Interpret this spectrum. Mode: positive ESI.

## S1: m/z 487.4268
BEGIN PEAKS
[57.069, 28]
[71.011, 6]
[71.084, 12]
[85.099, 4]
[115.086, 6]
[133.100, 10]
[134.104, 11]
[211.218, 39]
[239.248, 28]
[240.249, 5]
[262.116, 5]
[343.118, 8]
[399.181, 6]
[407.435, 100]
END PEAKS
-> Tentative formulas, best first: C31H55N2O2+ (score 0.18, explains 58%). RT 17.3 min.

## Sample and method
Source: Mus musculus
MS platform: 6545 Q-TOF LC/MS
Preparation in this study: BALF extracted with chloroform-methanol-water (1:3:1); LC-MS/MS on Agilent 6545 Q-TOF, Poroshell 120 SB-C18 column (2.1x100 mm, 2.7 um), positive mode.
Sample: treatment: LPS ARDS plus IL10 engineered EVs; latitude and longitude as deposited: 40.00 N, 83.02 W; health: ARDS model; material: bronchoalveolar lavage fluid; extract: chloroform-methanol-water (1:3:1)
Dataset: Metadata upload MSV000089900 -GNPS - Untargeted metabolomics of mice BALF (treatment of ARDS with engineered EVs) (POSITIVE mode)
